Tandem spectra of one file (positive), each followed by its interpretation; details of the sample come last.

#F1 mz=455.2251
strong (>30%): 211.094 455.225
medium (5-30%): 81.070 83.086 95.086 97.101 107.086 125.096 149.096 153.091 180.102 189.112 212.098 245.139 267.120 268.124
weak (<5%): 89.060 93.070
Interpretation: Ion formula probably C21H36NaO9+. Observed at 240 s.
Annotated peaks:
- 455.225 precursor
- 267.120 C12H20NaO5+
- 245.139 C12H21O5+
- 211.094 C9H16NaO4+
- 189.112 C9H17O4+
- 153.091 C9H13O2+
- 149.096 C10H13O+
- 125.096 C8H13O+
- 107.086 C8H11+
- 97.101 C7H13+
- 95.086 C7H11+
- 93.070 C7H9+
- 89.060 C4H9O2+
- 83.086 C6H11+
- 81.070 C6H9+

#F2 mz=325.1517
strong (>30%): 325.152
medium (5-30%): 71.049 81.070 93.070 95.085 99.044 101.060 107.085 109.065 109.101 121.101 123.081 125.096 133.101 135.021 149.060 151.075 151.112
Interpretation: Ion C17H22N2NaO3+, likely [M+Na]+ of C17H22N2O3; structure open. This ion alone may not settle the call. Observed at 240 s.
Annotated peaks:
- 325.152 precursor
- 151.112 C10H15O+
- 151.075 C9H11O2+
- 149.060 C9H9O2+
- 133.101 C10H13+
- 125.096 C8H13O+
- 123.081 C8H11O+
- 121.101 C9H13+
- 109.101 C8H13+
- 109.065 C7H9O+
- 107.085 C8H11+
- 101.060 C5H9O2+
- 99.044 C5H7O2+
- 95.085 C7H11+
- 93.070 C7H9+
- 81.070 C6H9+
- 71.049 C4H7O+

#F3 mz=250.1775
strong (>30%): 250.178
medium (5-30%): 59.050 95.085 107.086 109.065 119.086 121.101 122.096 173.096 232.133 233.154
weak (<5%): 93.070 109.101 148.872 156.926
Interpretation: The ion is C13H25NNaO2+. This ion alone may not settle the call. Observed at 241 s.
Annotated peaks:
- 250.178 precursor
- 122.096 C8H12N+
- 121.101 C9H13+
- 119.086 C9H11+
- 109.101 C8H13+
- 109.065 C7H9O+
- 107.086 C8H11+
- 95.085 C7H11+
- 93.070 C7H9+
- 59.050 C3H7O+

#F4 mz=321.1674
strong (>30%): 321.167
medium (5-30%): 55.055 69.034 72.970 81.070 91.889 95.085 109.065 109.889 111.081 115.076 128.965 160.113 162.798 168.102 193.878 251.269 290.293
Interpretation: The ion is C16H26NaO5+. This ion alone may not settle the call. Observed at 241 s.

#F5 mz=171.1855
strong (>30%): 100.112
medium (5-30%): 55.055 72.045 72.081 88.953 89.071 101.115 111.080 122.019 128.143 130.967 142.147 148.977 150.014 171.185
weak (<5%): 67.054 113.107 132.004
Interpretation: Ion C10H23N2+, likely [M+H]+ of C10H22N2; structure open. Observed at 242 s.
Annotated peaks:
- 171.185 precursor
- 128.143 C8H18N+
- 113.107 C6H13N2+
- 100.112 C6H14N+
- 72.081 C4H10N+
- 67.054 C5H7+
- 55.055 C4H7+

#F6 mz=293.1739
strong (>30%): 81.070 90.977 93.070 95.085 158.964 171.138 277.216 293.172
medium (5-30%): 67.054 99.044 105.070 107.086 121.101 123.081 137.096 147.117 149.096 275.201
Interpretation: Ion formula probably C17H25O4+. May be an in-source fragment. Observed at 243 s.
Annotated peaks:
- 293.172 precursor
- 171.138 C10H19O2+
- 149.096 C10H13O+
- 147.117 C11H15+
- 137.096 C9H13O+
- 123.081 C8H11O+
- 121.101 C9H13+
- 107.086 C8H11+
- 105.070 C8H9+
- 99.044 C5H7O2+
- 95.085 C7H11+
- 93.070 C7H9+
- 81.070 C6H9+
- 67.054 C5H7+

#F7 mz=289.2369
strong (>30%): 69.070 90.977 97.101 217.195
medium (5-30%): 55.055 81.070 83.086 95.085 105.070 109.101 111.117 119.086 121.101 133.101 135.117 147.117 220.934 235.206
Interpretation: The ion is C16H33O4+. Observed at 244 s.
Annotated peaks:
- 235.206 C16H27O+
- 217.195 C16H25+
- 147.117 C11H15+
- 135.117 C10H15+
- 133.101 C10H13+
- 121.101 C9H13+
- 119.086 C9H11+
- 111.117 C8H15+
- 109.101 C8H13+
- 105.070 C8H9+
- 97.101 C7H13+
- 95.085 C7H11+
- 83.086 C6H11+
- 81.070 C6H9+
- 69.070 C5H9+
- 55.055 C4H7+

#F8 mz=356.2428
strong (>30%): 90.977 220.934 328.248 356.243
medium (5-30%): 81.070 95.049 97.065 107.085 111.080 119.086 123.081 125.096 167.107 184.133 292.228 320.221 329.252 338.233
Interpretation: Ion formula probably C19H34NO5+. Observed at 247 s.
Annotated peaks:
- 356.243 precursor
- 338.233 C19H32NO4+
- 328.248 C18H34NO4+
- 320.221 C19H30NO3+
- 184.133 C10H18NO2+
- 167.107 C10H15O2+
- 125.096 C8H13O+
- 123.081 C8H11O+
- 119.086 C9H11+
- 111.080 C7H11O+
- 107.085 C8H11+
- 97.065 C6H9O+
- 95.049 C6H7O+
- 81.070 C6H9+

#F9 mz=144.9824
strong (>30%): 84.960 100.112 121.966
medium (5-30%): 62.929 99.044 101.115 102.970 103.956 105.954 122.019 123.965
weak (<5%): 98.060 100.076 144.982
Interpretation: Reads as inorganic or metal-containing ion. This scan alone may not settle the call. Observed at 247 s.

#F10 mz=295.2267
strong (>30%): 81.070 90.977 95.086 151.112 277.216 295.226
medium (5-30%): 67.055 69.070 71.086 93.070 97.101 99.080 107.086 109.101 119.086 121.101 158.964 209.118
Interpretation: Ion C18H31O3+, likely [M+H]+ of C18H30O3; structure open. Observed at 247 s.
Annotated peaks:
- 295.226 precursor
- 277.216 C18H29O2+
- 209.118 C12H17O3+
- 151.112 C10H15O+
- 121.101 C9H13+
- 119.086 C9H11+
- 109.101 C8H13+
- 107.086 C8H11+
- 99.080 C6H11O+
- 97.101 C7H13+
- 95.086 C7H11+
- 93.070 C7H9+
- 81.070 C6H9+
- 71.086 C5H11+
- 69.070 C5H9+
- 67.055 C5H7+

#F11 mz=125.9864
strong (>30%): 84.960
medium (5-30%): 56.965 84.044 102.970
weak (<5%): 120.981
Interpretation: Probably not a sample metabolite as such: calcium adduct ion, CaC3H4NO2+. Observed at 248 s.

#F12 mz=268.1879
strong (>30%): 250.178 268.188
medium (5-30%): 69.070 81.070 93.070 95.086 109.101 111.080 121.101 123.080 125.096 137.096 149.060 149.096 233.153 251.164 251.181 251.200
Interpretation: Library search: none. Tentative formulas, best first: C13H27NNaO3+ (70% of fragment height). Mass differences fit H2O to 250.178. By mass alone: 69.070 C5H9+. Observed at 248 s.

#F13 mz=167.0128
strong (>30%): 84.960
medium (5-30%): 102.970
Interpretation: Reads as inorganic or metal-containing ion. Observed at 248 s.

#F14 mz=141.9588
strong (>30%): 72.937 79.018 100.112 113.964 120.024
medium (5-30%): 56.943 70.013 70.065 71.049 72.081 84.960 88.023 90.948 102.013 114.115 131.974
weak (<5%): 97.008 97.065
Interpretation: Probably not a sample metabolite as such: iron adduct ion, FeC3H4NO2+. Observed at 248 s.

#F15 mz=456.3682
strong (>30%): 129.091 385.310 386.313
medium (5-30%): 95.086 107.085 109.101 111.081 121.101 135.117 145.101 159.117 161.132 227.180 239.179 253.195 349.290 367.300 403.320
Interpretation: Tentatively CC(O)C(O)CCC(C)C1CCC2C3C(O)CC4CC(O)CCC4(C)C3CC(O)C12C or a related isomer (C26H46O5, [M+NH4]+). Observed at 250 s.
Annotated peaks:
- 403.320 C26H43O3+
- 385.310 C26H41O2+
- 367.300 C26H39O+
- 239.179 C18H23+
- 227.180 C17H23+
- 161.132 C12H17+
- 159.117 C12H15+
- 145.101 C11H13+
- 135.117 C10H15+
- 129.091 C7H13O2+
- 121.101 C9H13+
- 111.081 C7H11O+
- 109.101 C8H13+
- 107.085 C8H11+
- 95.086 C7H11+
Candidates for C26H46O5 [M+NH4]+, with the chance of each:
- CC(O)C(O)CCC(C)C1CCC2C3C(O)CC4CC(O)CCC4(C)C3CC(O)C12C 22%
- CC(CCC(O)CCO)C1CCC2C3C(O)CC4CC(O)CCC4(C)C3CC(O)C12C 13%
- something else 65%

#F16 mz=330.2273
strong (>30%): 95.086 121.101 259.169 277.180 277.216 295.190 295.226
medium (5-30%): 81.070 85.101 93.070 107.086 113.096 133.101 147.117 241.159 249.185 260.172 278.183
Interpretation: Ion C17H32NO5+, likely [M+NH4]+ of C17H28O5; structure open. Observed at 251 s.
Annotated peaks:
- 295.190 C17H27O4+
- 277.180 C17H25O3+
- 259.169 C17H23O2+
- 249.185 C16H25O2+
- 241.159 C17H21O+
- 147.117 C11H15+
- 133.101 C10H13+
- 121.101 C9H13+
- 113.096 C7H13O+
- 107.086 C8H11+
- 95.086 C7H11+
- 93.070 C7H9+
- 85.101 C6H13+
- 81.070 C6H9+

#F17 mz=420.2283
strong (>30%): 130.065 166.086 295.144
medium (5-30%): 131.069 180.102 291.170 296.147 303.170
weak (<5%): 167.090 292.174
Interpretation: Ion formula probably C25H30N3O3+. Observed at 251 s.
Annotated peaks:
- 303.170 C17H23N2O3+
- 295.144 C18H19N2O2+
- 291.170 C16H23N2O3+
- 180.102 C10H14NO2+
- 166.086 C9H12NO2+
- 130.065 C9H8N+

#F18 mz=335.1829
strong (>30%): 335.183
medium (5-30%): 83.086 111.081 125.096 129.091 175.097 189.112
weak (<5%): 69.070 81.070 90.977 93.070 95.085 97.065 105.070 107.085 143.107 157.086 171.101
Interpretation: Ion C17H28NaO5+, likely [M+Na]+ of C17H28O5; structure open. This scan alone may not settle the call. Observed at 251 s.
Annotated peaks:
- 335.183 precursor
- 189.112 C9H17O4+
- 175.097 C8H15O4+
- 171.101 C9H15O3+
- 157.086 C8H13O3+
- 143.107 C8H15O2+
- 129.091 C7H13O2+
- 125.096 C8H13O+
- 111.081 C7H11O+
- 107.085 C8H11+
- 105.070 C8H9+
- 97.065 C6H9O+
- 95.085 C7H11+
- 93.070 C7H9+
- 83.086 C6H11+
- 81.070 C6H9+
- 69.070 C5H9+

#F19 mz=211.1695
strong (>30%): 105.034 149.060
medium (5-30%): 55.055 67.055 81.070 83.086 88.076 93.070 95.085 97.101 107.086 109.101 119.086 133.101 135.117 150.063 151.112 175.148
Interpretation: Ion C13H23O2+, likely [M+H]+ of C13H22O2; structure open. Some main peaks are unassigned, so the spectrum may be mixed. Observed at 252 s.

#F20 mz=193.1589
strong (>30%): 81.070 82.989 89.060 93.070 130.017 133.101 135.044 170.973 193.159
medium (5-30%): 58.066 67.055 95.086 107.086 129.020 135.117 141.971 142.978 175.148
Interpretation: The ion is C13H21O+. This scan alone may not settle the call. Some main peaks are unassigned, so the spectrum may be mixed. Observed at 252 s.

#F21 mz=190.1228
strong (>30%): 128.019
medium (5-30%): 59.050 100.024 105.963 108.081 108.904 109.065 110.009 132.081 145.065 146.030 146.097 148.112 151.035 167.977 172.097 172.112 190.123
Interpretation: Ion C12H16NO+, likely [M+H]+ of C12H15NO; structure open. Observed at 253 s.

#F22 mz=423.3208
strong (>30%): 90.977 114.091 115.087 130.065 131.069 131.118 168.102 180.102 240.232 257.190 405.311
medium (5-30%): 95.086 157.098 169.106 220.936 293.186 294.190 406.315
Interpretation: Ion C24H43N2O4+, likely [M+H]+ of C24H42N2O4; structure open. This scan alone may not settle the call. Observed at 253 s.
Annotated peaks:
- 405.311 C24H41N2O3+
- 293.186 C16H25N2O3+
- 240.232 C15H30NO+
- 180.102 C10H14NO2+
- 168.102 C9H14NO2+
- 157.098 C7H13N2O2+
- 131.118 C6H15N2O+
- 130.065 C9H8N+
- 115.087 C5H11N2O+
- 114.091 C6H12NO+
- 95.086 C7H11+

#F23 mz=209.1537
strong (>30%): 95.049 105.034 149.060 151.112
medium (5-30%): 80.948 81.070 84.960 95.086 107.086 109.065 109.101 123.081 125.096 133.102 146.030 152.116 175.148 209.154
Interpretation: Ion formula probably C13H21O2+. Observed at 253 s.
Annotated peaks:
- 209.154 precursor
- 151.112 C10H15O+
- 133.102 C10H13+
- 125.096 C8H13O+
- 123.081 C8H11O+
- 109.101 C8H13+
- 109.065 C7H9O+
- 107.086 C8H11+
- 105.034 C7H5O+
- 95.086 C7H11+
- 95.049 C6H7O+
- 81.070 C6H9+

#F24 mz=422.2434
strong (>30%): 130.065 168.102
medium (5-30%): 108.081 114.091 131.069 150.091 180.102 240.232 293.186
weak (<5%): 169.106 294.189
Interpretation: Ion C25H32N3O3+, likely [M+H]+ of C25H31N3O3; structure open. Observed at 255 s.
Annotated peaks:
- 293.186 C16H25N2O3+
- 180.102 C10H14NO2+
- 168.102 C9H14NO2+
- 150.091 C9H12NO+
- 130.065 C9H8N+
- 114.091 C6H12NO+
- 108.081 C7H10N+

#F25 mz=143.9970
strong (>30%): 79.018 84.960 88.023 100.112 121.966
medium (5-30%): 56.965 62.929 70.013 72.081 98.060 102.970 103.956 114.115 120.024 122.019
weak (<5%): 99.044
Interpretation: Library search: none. No confident formula. By mass alone: 79.018 C5H3O+. Observed at 256 s.
